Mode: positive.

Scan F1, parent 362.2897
- 67.0550 <44> (C5H7+)
- 71.0498 <100> (C4H7O+)
- 71.0860 <14> (C5H11+)
- 81.0705 <42> (C6H9+)
- 95.0856 <16> (C7H11+)
- 97.1015 <21> (C7H13+)
- 107.0854 <14> (C8H11+)
- 109.1014 <36> (C8H13+)
- 125.0960 <22> (C8H13O+)
- 155.1060 <15> (C9H15O2+)
- 155.1430 <45> (C10H19O+)
- 173.1170 <45> (C9H17O3+)
- 227.1636 <38>
- 277.2161 <12> (C18H29O2+ loss of CH11NO3)
Interpretation: Tentatively the lipid FA 19:1;O3 (C19H36O5, [M+NH4]+). CE 27.5.

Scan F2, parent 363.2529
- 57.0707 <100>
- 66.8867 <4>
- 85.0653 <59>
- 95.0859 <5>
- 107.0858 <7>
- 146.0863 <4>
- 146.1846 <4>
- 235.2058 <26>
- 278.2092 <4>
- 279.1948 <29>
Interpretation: Low-mass fragments fit 107.0858 C8H11+, 85.0653 C5H9O+. CE 27.5.

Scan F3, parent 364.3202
- 55.0549 <3>
- 57.0706 <26> (C4H9+)
- 71.0861 <13> (C5H11+)
- 74.0970 <97> (C4H12N+)
- 81.0704 <8> (C6H9+)
- 89.0604 <3>
- 93.0702 <3>
- 99.0808 <8> (C6H11O+)
- 107.0854 <4> (C8H11+)
- 121.1013 <3>
- 165.1270 <10> (C11H17O+)
- 266.2468 <9>
- 291.2306 <5>
- 364.3199 <100> (C23H42NO2+ (precursor))
Interpretation: C23H42NO2+; most likely C23H41NO2 as [M+H]+. No structure assigned. Class: Fatty Acyls. CE 27.5.

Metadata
Source given for the study: Oryza sativa
Mass spectrometer: Q Exactive
Project: Reference metabolome of Oryza sativa, several tissues, redundant spectra removed
